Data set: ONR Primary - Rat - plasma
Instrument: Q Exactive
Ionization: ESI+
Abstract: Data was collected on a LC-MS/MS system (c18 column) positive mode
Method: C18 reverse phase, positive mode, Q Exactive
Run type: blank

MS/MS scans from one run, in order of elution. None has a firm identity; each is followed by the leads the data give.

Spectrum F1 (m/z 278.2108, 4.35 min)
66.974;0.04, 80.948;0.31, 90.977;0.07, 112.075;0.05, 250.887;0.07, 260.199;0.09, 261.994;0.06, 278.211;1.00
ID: Composition C17H28NO2+; not identified further. This scan alone may not settle the call.

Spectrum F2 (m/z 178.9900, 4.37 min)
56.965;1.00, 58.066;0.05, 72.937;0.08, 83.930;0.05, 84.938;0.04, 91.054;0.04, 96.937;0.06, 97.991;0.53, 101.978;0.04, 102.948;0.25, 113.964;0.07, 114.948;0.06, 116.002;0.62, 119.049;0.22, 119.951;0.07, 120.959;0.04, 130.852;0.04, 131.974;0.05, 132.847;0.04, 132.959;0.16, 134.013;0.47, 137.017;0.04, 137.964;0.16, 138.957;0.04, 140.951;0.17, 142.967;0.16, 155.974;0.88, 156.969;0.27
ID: Likely inorganic or metal-containing ion. Confidence 0.80.

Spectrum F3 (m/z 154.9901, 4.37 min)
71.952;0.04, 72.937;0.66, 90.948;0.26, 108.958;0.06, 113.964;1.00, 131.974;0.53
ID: Likely inorganic or metal-containing ion. Confidence 0.80.

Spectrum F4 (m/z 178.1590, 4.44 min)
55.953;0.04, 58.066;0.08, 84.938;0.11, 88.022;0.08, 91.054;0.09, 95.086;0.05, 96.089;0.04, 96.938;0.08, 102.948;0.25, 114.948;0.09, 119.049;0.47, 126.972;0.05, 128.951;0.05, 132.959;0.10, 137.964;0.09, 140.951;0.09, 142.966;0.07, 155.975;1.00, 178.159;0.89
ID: Ion formula probably C12H20N+. This spectrum alone may not be enough to confirm it.

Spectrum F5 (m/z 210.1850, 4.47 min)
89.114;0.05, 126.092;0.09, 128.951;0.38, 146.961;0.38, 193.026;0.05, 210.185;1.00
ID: Likely inorganic or metal-containing ion. Confidence 0.80.

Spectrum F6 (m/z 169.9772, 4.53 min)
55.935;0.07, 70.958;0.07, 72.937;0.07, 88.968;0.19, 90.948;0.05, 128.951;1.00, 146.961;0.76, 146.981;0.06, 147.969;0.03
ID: Likely inorganic or metal-containing ion. Confidence 0.80.

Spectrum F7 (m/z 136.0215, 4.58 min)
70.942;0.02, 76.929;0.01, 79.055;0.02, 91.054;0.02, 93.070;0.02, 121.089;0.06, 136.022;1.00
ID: Unknown.

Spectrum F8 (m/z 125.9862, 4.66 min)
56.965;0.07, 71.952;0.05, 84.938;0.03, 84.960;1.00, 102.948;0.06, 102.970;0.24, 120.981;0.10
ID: Likely inorganic or metal-containing ion. Confidence 0.80.

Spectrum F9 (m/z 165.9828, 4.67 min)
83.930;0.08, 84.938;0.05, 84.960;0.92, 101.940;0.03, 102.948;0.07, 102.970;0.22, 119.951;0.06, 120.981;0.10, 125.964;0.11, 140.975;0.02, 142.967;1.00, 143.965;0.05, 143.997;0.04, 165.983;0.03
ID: Likely inorganic or metal-containing ion. Confidence 0.80.

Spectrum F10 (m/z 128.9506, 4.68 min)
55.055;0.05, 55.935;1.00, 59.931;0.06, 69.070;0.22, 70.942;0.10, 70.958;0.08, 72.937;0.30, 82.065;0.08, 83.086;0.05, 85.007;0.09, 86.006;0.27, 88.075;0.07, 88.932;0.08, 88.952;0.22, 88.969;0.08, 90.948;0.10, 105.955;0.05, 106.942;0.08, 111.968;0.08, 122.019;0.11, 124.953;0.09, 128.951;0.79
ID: Reads as iron adduct ion (FeC2H3NO2+). Confidence 0.97.

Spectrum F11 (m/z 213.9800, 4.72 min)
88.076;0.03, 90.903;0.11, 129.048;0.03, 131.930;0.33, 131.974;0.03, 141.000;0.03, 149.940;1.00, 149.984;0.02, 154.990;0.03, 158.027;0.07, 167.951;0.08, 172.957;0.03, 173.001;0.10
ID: Likely inorganic or metal-containing ion. Confidence 0.80.

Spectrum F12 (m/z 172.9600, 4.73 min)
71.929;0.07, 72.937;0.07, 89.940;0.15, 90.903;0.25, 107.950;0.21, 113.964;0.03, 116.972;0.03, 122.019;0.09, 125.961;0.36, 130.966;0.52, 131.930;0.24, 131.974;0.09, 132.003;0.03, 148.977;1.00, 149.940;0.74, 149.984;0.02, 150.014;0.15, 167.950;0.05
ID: Likely inorganic or metal-containing ion. Confidence 0.80.

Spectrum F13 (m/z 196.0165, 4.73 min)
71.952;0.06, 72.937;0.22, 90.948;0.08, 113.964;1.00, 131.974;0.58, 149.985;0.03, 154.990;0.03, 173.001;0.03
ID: Likely inorganic or metal-containing ion. Confidence 0.80.

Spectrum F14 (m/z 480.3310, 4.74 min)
272.888;0.06, 316.262;0.57 = C21H34NO+, 480.332;1.00 = precursor
ID: Composition C27H46NO6+; not identified further. This scan alone may not settle the call. Confidence 0.93.

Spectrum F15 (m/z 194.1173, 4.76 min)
58.066;0.18 = C3H8N+, 70.942;0.03, 71.952;0.14, 88.952;0.02, 107.049;0.03 = C7H7O+ (loss of C4H9NO), 111.968;0.14, 112.967;0.02, 112.978;0.05, 129.979;0.09, 130.966;0.02, 130.989;0.08, 135.044;0.65 = C8H7O2+ (loss of C3H9N), 136.047;0.03, 148.977;0.03, 175.148;0.02, 194.117;1.00 = precursor
ID: C11H16NO2+; most likely C11H16NO2 as [M]+. No structure assigned. Confidence 0.81.
Chance of each structure for C11H16NO2 [M]+: (4-carboxyphenyl)methyl-trimethylazanium, C[N+](C)(C)Cc1ccc(C(=O)O)cc1 (48%); (3-carboxyphenyl)methyl-trimethylazanium, C[N+](C)(C)Cc1cccc(C(=O)O)c1 (3%); none of these (49%)

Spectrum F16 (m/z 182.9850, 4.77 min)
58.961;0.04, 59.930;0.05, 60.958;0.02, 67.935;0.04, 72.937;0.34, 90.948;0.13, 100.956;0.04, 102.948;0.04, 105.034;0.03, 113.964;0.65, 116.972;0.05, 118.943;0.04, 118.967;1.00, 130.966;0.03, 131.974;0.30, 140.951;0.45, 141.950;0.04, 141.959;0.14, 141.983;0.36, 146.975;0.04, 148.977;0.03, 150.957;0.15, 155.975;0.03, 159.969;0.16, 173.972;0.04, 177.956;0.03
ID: Likely inorganic or metal-containing ion. Confidence 0.80.

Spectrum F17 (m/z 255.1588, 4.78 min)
57.070;0.05 = C4H9+, 84.960;0.03, 107.085;0.03, 109.101;0.21 = C8H13+, 111.080;0.03, 125.097;0.02, 135.081;0.03, 137.096;0.10 = C9H13O+, 139.075;0.15 = C8H11O2+, 149.132;0.18 = C11H17+, 151.112;0.03, 151.148;0.14 = C11H19+, 167.143;0.06 = C11H19O+ (loss of C3H4O3), 175.148;0.03, 176.938;0.04, 191.143;0.04, 195.138;1.00 = C12H19O2+ (loss of C2H4O2), 204.933;0.03, 229.157;0.02, 232.928;0.09, 250.940;0.03, 255.159;0.13 = precursor
ID: C14H23O4+; most likely C14H22O4 as [M+H]+. No structure assigned. Confidence 0.90.

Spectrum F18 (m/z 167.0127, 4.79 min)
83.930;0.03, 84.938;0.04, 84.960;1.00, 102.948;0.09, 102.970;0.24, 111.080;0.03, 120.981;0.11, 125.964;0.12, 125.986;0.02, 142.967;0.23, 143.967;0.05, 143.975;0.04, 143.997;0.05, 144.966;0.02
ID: Likely inorganic or metal-containing ion. Confidence 0.80.

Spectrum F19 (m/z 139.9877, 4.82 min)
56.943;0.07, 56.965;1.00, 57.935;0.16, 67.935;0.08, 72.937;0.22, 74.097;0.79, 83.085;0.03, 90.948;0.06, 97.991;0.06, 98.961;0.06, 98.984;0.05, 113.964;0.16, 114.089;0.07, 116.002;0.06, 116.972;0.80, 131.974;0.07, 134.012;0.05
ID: Likely inorganic or metal-containing ion. Confidence 0.80.
